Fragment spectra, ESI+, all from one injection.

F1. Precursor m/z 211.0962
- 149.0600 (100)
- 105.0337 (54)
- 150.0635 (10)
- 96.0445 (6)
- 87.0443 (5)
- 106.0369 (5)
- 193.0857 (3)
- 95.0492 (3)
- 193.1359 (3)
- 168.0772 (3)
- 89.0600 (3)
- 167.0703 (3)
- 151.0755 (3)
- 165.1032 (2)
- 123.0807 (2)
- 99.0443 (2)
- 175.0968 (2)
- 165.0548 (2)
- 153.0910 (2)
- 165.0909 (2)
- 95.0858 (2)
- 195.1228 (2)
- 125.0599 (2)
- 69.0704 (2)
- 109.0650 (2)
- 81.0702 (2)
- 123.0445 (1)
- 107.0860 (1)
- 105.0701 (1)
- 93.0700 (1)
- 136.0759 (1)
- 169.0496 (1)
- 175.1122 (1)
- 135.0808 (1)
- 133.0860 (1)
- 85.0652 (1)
Tentatively 2-(2-Hydroxyethoxy)ethyl benzoate, O=C(OCCOCCO)c1ccccc1 or a related isomer (C11H14O4, [M+H]+). Likely class: Benzene and substituted derivatives. It comes off at 84 s.
Candidates for C11H14O4 [M+H]+, with the chance of each: 2-(2-Hydroxyethoxy)ethyl benzoate, O=C(OCCOCCO)c1ccccc1 0.43; other 0.57
Annotated peaks: 87.0443 C4H7O2+; 105.0337 C7H5O+; 149.0600 C9H9O2+ (loss of C2H6O2)

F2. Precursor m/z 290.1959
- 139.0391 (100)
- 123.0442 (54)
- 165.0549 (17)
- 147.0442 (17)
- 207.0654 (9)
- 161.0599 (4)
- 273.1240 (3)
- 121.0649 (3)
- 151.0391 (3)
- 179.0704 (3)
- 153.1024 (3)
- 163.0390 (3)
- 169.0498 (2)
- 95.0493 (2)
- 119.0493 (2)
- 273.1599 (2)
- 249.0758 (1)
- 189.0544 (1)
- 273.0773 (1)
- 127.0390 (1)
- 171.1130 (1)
Best ion formula, uncertain: C14H28NO5+. A better scan would help confirm this. It comes off at 85 s.
Annotated peaks: 123.0442 C7H7O2+; 139.0391 C7H7O3+; 147.0442 C9H7O2+

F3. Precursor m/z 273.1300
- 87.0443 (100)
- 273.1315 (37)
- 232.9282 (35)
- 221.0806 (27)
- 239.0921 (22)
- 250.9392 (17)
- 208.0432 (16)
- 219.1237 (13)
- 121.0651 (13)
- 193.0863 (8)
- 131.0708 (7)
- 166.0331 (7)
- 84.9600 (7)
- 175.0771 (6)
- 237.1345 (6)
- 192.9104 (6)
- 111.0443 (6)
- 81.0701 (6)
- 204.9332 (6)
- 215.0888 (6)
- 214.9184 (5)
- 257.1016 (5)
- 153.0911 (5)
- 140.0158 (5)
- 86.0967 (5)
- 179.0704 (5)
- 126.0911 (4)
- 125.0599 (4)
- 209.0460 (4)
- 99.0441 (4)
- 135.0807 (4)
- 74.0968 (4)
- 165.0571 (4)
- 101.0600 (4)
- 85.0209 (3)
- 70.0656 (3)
Best ion formula, uncertain: C11H22NaO6+. This ion alone may not settle the call. It comes off at 77 s.
Annotated peaks: 81.0701 C6H9+; 87.0443 C4H7O2+; 99.0441 C5H7O2+; 111.0443 C6H7O2+; 121.0651 C8H9O+; 125.0599 C7H9O2+; 131.0708 C6H11O3+; 135.0807 C9H11O+; 153.0911 C9H13O2+; 215.0888 C8H16NaO5+ (loss of C3H6O); 219.1237 C10H19O5+ (loss of CH3NaO); 237.1345 C10H21O6+ (loss of CHNa); 257.1016 C10H18NaO6+ (loss of CH4); 273.1315 C11H22NaO6+ (precursor)

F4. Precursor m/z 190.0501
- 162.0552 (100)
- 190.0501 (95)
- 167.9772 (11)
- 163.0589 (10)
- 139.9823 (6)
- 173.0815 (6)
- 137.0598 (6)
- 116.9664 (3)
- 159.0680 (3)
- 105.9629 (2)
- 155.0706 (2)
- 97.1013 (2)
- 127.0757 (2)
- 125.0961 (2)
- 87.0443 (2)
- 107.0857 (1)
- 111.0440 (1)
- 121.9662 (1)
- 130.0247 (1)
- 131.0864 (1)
[M+H]+ of C10H7NO3, probably Kynurenic acid, O=C(O)c1cc(=O)c2ccccc2[nH]1. Likely class: Quinolines and derivatives. A better scan would help confirm this. It comes off at 83 s.
Candidates for C10H7NO3 [M+H]+, with the chance of each: Kynurenic acid, O=C(O)c1cc(=O)c2ccccc2[nH]1 0.78; other 0.22
Annotated peaks: 162.0552 C9H8NO2+ (loss of CO); 190.0501 C10H8NO3+ (precursor)

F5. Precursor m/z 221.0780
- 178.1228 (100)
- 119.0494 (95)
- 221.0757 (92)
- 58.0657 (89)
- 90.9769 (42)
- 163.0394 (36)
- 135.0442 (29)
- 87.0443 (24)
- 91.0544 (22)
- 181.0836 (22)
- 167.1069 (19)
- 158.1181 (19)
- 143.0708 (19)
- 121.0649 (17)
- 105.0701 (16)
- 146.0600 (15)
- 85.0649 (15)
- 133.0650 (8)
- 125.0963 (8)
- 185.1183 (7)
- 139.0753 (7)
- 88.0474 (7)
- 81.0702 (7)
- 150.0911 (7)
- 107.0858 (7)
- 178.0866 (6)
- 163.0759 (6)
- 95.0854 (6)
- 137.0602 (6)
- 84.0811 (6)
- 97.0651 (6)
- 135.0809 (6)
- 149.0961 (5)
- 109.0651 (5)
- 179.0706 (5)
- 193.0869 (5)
Small ions: 107.0858 C8H11+, 105.0701 C8H9+, 95.0854 C7H11+, 91.0544 C7H7+, 87.0443 C4H7O2+, 81.0702 C6H9+, 58.0657 C3H8N+. Commonly read as 91.0544 (benzyl or tropylium), though other structures fit. No formula scored well. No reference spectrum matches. It comes off at 80 s.

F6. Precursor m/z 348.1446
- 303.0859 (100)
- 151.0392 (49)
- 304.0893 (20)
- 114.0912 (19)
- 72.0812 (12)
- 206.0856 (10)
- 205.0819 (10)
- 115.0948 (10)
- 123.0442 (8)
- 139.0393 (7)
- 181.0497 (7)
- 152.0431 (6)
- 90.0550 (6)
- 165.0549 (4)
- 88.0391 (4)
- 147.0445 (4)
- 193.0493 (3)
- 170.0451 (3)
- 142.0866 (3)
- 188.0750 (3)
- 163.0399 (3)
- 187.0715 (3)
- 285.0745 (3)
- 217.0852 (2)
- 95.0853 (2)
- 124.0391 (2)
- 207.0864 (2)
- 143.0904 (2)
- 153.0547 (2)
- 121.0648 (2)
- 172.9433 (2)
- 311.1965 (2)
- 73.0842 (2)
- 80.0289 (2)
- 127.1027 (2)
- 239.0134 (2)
Ion C18H22NO6+, likely [M+H]+ of C18H21NO6; structure open. It comes off at 82 s.
Annotated peaks: 72.0812 C4H10N+; 90.0550 C3H8NO2+; 114.0912 C6H12NO+; 123.0442 C7H7O2+; 139.0393 C7H7O3+; 151.0392 C8H7O3+; 181.0497 C9H9O4+; 303.0859 C16H15O6+ (loss of C2H7N)

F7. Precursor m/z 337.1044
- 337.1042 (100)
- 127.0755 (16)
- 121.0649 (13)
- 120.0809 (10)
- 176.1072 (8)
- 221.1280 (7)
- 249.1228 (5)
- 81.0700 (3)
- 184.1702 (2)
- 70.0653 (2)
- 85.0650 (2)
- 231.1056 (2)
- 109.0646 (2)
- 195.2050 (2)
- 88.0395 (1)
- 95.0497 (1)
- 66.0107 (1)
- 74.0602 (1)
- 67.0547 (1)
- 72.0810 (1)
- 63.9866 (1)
Small ions: 120.0809 C8H10N+, 95.0497 C6H7O+, 88.0395 C3H6NO2+, 81.0700 C6H9+, 74.0602 C3H8NO+, 72.0810 C4H10N+, 70.0653 C4H8N+, 67.0547 C5H7+. Commonly read as 120.0809 (phenylalanine immonium), though other structures fit. Candidate ion formulas, none certain: C15H17N2O7+, score 0.19. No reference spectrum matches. It comes off at 82 s.

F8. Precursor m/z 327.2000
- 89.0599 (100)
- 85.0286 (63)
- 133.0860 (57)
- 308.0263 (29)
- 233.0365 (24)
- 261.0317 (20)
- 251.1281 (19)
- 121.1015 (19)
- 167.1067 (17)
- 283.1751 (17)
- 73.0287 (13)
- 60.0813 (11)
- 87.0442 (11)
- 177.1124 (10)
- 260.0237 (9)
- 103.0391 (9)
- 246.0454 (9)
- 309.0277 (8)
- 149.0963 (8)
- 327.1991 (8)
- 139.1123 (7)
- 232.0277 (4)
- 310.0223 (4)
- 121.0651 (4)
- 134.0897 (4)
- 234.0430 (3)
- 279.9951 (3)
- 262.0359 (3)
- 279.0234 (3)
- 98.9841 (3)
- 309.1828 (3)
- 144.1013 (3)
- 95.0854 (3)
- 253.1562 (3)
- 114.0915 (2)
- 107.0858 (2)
Tentatively heptaethylene glycol, OCCOCCOCCOCCOCCOCCOCCO (C14H30O8, [M+H]+). It comes off at 82 s.
Candidates for C14H30O8 [M+H]+, with the chance of each: heptaethylene glycol, OCCOCCOCCOCCOCCOCCOCCO 0.56; other 0.44
Annotated peaks: 73.0287 C3H5O2+; 85.0286 C4H5O2+; 87.0442 C4H7O2+; 89.0599 C4H9O2+; 103.0391 C4H7O3+; 121.1015 C9H13+; 133.0860 C6H13O3+; 139.1123 C9H15O+; 149.0963 C10H13O+; 167.1067 C10H15O2+; 177.1124 C8H17O4+; 283.1751 C12H27O7+ (loss of C2H4O); 327.1991 C14H31O8+ (precursor)

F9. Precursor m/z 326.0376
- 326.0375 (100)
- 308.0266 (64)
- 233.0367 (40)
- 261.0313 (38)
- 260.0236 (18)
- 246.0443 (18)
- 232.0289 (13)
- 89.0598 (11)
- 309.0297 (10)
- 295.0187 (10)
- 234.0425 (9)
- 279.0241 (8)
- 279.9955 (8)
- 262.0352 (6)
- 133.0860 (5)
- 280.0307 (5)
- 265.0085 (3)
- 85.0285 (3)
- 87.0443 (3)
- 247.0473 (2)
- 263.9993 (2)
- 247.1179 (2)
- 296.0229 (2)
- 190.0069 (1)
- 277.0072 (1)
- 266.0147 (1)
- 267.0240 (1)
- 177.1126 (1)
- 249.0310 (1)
[M+H]+ of C11H11N5O3S2, probably Urothion, CSc1c(C(O)CO)sc2nc3nc(N)[nH]c(=O)c3nc12. It comes off at 85 s.
Candidates for C11H11N5O3S2 [M+H]+, with the chance of each: Urothion, CSc1c(C(O)CO)sc2nc3nc(N)[nH]c(=O)c3nc12 0.76; other 0.24
Annotated peaks: 85.0285 C4H5O2+; 87.0443 C4H7O2+; 232.0289 C9H6N5OS+ (loss of C2H6O2S); 246.0443 C10H8N5OS+ (loss of CH4O2S); 260.0236 C10H6N5O2S+ (loss of CH6OS); 261.0313 C10H7N5O2S+•; 279.0241 C10H9N5OS2+•; 279.9955 C9H6N5O2S2+ (loss of C2H6O); 280.0307 C10H10N5OS2+ (loss of CH2O2); 295.0187 C10H9N5O2S2+•; 308.0266 C11H10N5O2S2+ (loss of H2O); 326.0375 C11H12N5O3S2+ (precursor)

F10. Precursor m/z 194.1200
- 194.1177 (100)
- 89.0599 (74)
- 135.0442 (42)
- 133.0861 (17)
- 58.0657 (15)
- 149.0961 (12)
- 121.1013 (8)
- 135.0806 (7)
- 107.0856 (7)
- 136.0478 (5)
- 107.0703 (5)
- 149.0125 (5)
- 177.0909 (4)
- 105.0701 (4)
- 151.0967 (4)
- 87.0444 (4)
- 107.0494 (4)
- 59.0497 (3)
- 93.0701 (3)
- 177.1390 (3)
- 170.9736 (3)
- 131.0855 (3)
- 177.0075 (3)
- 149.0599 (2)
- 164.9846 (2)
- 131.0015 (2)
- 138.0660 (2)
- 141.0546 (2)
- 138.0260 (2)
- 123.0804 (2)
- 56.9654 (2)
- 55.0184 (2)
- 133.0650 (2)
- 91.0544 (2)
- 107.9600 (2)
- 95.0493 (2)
Ion C11H16NO2+, likely [M+H]+ of C11H15NO2; structure open. It comes off at 84 s.
Annotated peaks: 58.0657 C3H8N+; 59.0497 C3H7O+; 87.0444 C4H7O2+; 105.0701 C8H9+ (loss of C3H7NO2); 107.0494 C7H7O+ (loss of C4H9NO); 107.0856 C8H11+ (loss of C3H5NO2); 121.1013 C9H13+ (loss of C2H3NO2); 135.0442 C8H7O2+ (loss of C3H9N); 135.0806 C9H11O+ (loss of C2H5NO); 149.0961 C10H13O+ (loss of CH3NO); 177.0909 C11H13O2+ (loss of NH3); 194.1177 C11H16NO2+ (precursor)

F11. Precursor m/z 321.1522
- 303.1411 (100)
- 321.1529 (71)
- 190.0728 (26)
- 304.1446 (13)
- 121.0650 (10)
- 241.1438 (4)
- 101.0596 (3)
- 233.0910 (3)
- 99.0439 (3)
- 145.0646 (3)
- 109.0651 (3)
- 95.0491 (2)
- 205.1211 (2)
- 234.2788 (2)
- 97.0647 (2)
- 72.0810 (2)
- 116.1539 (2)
Neutral losses: H2O to 303.1411. Candidate ion formulas, none certain: C13H22N4NaO4+, score 0.08. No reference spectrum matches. It comes off at 79 s.

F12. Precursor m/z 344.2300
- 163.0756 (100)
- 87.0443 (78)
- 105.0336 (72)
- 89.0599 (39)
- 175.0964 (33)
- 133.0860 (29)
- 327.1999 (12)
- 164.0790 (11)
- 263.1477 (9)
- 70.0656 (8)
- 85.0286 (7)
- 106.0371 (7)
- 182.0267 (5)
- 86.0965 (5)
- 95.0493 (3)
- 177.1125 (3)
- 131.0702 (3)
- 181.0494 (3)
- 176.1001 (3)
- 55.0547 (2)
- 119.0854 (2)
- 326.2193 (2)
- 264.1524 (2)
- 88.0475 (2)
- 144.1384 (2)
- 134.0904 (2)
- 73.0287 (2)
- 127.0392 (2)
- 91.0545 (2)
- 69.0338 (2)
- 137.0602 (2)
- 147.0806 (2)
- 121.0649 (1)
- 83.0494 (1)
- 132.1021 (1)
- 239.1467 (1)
[M+NH4]+ of C14H30O8, probably heptaethylene glycol, OCCOCCOCCOCCOCCOCCOCCO. It comes off at 83 s.
Candidates for C14H30O8 [M+NH4]+, with the chance of each: heptaethylene glycol, OCCOCCOCCOCCOCCOCCOCCO 0.72; other 0.28
Annotated peaks: 85.0286 C4H5O2+; 87.0443 C4H7O2+; 89.0599 C4H9O2+ (*CCOCCO); 105.0336 C7H5O+; 133.0860 C6H13O3+ (*CCOCCOCCO); 163.0756 C10H11O2+; 175.0964 C8H15O4+; 263.1477 C12H23O6+ (loss of C2H11NO2); 327.1999 C14H31O8+ (loss of NH3)

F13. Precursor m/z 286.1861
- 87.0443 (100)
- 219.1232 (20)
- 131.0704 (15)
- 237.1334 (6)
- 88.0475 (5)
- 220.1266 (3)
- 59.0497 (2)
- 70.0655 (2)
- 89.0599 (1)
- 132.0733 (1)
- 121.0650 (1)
Ion C11H28NO7+, likely [M+NH4]+ of C11H24O7; structure open. It comes off at 80 s.
Candidates for C11H24O7 [M+NH4]+, with the chance of each: COC(O)COCCOCCOCCOCCO 0.15; other 0.85
Annotated peaks: 87.0443 C4H7O2+; 131.0704 C6H11O3+; 219.1232 C10H19O5+ (loss of CH9NO2); 237.1334 C10H21O6+ (loss of CH7NO)

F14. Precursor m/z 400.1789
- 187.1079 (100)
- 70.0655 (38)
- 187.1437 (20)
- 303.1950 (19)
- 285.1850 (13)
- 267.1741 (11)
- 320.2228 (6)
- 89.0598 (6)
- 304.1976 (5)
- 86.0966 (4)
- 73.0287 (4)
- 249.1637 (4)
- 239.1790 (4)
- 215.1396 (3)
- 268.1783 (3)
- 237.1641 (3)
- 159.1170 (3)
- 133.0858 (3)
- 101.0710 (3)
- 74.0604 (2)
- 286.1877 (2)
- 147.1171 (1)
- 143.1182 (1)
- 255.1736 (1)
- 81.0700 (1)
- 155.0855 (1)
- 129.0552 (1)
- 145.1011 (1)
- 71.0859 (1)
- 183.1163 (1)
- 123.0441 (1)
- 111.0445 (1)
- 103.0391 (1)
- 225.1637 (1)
Small ions: 89.0598 C4H9O2+, 70.0655 C4H8N+. Commonly read as 70.0655 (proline immonium), though other structures fit. No formula scored well. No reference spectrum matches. It comes off at 84 s.

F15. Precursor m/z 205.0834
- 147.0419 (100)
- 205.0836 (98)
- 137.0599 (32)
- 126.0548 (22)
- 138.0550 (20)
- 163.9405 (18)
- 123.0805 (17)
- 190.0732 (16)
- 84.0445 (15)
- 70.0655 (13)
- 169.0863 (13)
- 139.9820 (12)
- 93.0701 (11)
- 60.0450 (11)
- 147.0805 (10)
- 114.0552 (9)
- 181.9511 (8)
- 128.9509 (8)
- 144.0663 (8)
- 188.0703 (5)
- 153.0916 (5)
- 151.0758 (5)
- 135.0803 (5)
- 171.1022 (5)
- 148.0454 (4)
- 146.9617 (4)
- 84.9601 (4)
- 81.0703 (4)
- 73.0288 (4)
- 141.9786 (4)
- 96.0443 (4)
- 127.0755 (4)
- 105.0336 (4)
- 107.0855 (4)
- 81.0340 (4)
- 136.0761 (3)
Small ions: 144.0663 C6H10NO3+, 114.0552 C5H8NO2+, 93.0701 C7H9+, 84.0445 C4H6NO+, 70.0655 C4H8N+, 60.0450 C2H6NO+. No formula scored well. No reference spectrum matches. It comes off at 78 s.

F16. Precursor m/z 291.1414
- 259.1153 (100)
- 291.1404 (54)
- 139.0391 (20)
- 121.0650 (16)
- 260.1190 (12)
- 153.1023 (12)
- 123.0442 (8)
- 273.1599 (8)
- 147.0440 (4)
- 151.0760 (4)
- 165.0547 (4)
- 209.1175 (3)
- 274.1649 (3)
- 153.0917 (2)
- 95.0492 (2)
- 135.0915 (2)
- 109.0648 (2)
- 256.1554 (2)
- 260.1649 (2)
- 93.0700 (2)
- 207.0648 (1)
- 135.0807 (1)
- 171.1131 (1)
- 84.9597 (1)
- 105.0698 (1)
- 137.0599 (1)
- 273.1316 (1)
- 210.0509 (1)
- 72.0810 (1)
Best ion formula, uncertain: C11H24NaO7+. This ion alone may not settle the call. It comes off at 81 s.
Annotated peaks: 121.0650 C8H9O+; 123.0442 C7H7O2+; 139.0391 C7H7O3+; 151.0760 C9H11O2+; 259.1153 C10H20NaO6+ (loss of CH4O); 291.1404 C11H24NaO7+ (precursor)

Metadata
Sample origin: Homo sapiens
Instrument: Q Exactive
Time: day 6
Method: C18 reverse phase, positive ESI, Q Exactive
Material: feces
Extract: ethanol-water (9:1)
Repository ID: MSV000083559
